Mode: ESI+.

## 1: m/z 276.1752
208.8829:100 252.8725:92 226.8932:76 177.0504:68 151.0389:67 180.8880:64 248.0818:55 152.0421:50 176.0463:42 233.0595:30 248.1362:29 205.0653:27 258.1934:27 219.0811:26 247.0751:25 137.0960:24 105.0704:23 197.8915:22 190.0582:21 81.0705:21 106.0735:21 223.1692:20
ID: Ion formula probably C20H22N+. A better scan would help confirm this. tR 242 s.

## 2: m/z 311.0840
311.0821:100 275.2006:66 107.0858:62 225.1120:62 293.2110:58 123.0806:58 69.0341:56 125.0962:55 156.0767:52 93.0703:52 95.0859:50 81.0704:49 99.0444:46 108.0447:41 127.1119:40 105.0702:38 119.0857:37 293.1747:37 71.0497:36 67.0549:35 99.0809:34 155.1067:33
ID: Ion formula C12H15N4O4S+; adduct and structure open. Likely class: Benzene and substituted derivatives. A better scan would help confirm this. tR 242 s.
Peak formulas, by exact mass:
  311.0821 precursor
  225.1120 C10H15N3O3+•
  156.0767 C6H10N3O2+
  155.1067 C9H15O2+
  125.0962 C8H13O+
  123.0806 C8H11O+
  119.0857 C9H11+
  108.0447 C6H6NO+
  107.0858 C8H11+
  105.0702 C8H9+
  99.0809 C6H11O+
  99.0444 C5H7O2+
  95.0859 C7H11+
  93.0703 C7H9+
  81.0704 C6H9+
  71.0497 C4H7O+
  69.0341 C4H5O+
  67.0549 C5H7+

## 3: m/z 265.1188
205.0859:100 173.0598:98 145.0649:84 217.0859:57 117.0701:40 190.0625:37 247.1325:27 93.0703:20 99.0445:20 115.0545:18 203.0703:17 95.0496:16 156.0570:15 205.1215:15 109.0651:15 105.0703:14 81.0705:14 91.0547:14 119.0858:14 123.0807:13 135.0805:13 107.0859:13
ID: Ion formula probably C13H17N2O4+. tR 243 s.
Peak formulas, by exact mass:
  205.0859 C12H13O3+ (loss of CH4N2O)
  203.0703 C12H11O3+ (loss of CH6N2O)
  190.0625 C11H10O3+•
  173.0598 C11H9O2+ (loss of C2H8N2O2)
  156.0570 C11H8O+•
  145.0649 C10H9O+
  135.0805 C9H11O+
  123.0807 C8H11O+
  119.0858 C9H11+
  117.0701 C9H9+
  115.0545 C9H7+
  109.0651 C7H9O+
  107.0859 C8H11+
  105.0703 C8H9+
  99.0445 C5H7O2+
  95.0496 C6H7O+
  93.0703 C7H9+
  91.0547 C7H7+
  81.0705 C6H9+

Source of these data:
Source given for the study: chemicals
Mass spectrometer: Q Exactive Plus
Material: hydroxybupropion
Dose: 0.005 uM
Setting: Metal surface
Time: 20160 min
Study: Swabbing Project Massive Documents data
Keywords: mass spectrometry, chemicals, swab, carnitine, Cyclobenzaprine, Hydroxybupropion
